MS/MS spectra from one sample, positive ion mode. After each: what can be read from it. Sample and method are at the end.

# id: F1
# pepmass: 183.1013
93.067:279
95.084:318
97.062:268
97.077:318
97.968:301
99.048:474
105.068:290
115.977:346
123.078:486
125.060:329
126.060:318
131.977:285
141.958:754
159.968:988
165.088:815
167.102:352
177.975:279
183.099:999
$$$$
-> Small ions: 125.060 C7H9O2+. RT = 2.0 min

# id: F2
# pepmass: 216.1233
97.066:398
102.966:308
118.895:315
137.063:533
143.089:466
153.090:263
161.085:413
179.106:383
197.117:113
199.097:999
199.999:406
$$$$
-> Best ion formula, uncertain: C10H18NO4+. RT = 2.3 min

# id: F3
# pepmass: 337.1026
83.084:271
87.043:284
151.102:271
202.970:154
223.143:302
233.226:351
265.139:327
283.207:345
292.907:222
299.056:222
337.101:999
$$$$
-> Best ion formula, uncertain: C18H18NaO5+. Another ion of the same compound would help confirm this. Much of the strong signal is not assigned to this ion. RT = 1.3 min

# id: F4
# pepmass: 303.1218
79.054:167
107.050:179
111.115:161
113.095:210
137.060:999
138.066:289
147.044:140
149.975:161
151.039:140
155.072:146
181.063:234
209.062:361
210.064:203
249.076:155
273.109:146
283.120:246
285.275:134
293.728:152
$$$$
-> Ion C17H19O5+, likely [M+H]+ of C17H18O5; structure open. RT = 2.1 min

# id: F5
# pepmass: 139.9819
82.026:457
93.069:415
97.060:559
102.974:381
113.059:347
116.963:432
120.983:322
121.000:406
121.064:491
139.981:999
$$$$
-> Reads as inorganic or metal-containing ion. A better scan would help confirm this. (p = 0.74). RT = 1.8 min

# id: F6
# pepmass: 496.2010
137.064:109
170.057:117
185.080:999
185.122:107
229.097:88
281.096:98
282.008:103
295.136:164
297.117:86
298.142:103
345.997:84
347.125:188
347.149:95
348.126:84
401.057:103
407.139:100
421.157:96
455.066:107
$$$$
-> Ion C20H34NO13+, likely [M+NH4]+ of C20H30O13; structure open. A better scan would help confirm this. (p = 0.90). RT = 2.1 min.
Peaks: 347.149 C19H23O6+ loss of CH11NO7 | 298.142 C18H20NO3+ loss of C2H14O10 | 297.117 C11H21O9+ loss of C9H13NO4 | 295.136 C12H23O8+ | 282.008 C7H8NO11+ | 185.080 C9H13O4+
Possible structures for C20H30O13 [M+NH4]+ (probability): 8% COc1cc(OC2OC(COC3OCC(O)C(O)C3O)C(O)C(O)C2O)cc(OC)c1OC | 5% Kelampayoside A, COc1cc(OC2OC(COC3OCC(O)(CO)C3O)C(O)C(O)C2O)cc(OC)c1OC | 87% something else

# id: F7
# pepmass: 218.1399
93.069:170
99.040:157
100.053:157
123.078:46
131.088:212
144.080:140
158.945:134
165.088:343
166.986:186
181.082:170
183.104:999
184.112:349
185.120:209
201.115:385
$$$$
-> The ion is C10H20NO4+. A better scan would help confirm this. RT = 2.0 min

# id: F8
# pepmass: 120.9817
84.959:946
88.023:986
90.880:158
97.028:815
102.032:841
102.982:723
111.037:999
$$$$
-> Reads as inorganic or metal-containing ion. A better scan would help confirm this. (p = 0.75). RT = 1.8 min

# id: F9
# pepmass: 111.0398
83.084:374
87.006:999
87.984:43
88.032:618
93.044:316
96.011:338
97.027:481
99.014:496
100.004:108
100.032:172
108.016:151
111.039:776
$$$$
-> Unknown. RT = 1.3 min

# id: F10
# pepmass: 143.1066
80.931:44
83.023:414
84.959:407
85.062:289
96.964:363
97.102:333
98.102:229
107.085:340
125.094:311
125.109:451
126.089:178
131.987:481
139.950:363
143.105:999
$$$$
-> Ion C8H15O2+, likely [M+H]+ of C8H14O2; structure open. Much of the strong signal is not assigned to this ion. RT = 1.4 min

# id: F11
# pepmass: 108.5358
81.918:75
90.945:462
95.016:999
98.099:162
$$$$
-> Reads as inorganic or metal-containing ion. A better scan would help confirm this. (p = 0.71). RT = 1.3 min

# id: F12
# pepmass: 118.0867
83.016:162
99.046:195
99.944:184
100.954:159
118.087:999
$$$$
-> Best ion formula, uncertain: C5H12NO2+. A better scan would help confirm this. RT = 2.3 min

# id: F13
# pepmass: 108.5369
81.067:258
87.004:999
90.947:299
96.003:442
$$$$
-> Reads as inorganic or metal-containing ion. A better scan would help confirm this. (p = 0.76). RT = 1.5 min

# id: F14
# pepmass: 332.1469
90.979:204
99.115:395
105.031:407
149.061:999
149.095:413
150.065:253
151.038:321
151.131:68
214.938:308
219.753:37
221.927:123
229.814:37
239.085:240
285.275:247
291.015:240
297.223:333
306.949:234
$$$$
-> The ion is C18H22NO5+. A better scan would help confirm this. Much of the strong signal is not assigned to this ion. RT = 1.8 min

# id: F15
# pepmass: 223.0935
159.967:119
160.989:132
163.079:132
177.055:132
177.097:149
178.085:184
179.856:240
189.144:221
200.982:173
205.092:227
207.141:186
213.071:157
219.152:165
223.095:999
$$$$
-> Best ion formula, uncertain: C10H16NaO4+. Another ion of the same compound would help confirm this. Much of the strong signal is not assigned to this ion. RT = 2.1 min

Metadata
Mass spectrometer: maXis
Study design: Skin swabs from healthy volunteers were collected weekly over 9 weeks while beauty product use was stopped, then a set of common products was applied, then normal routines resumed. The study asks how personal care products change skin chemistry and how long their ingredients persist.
Run type: blank
Method: C18 positive ESI, maXis Q-TOF
Data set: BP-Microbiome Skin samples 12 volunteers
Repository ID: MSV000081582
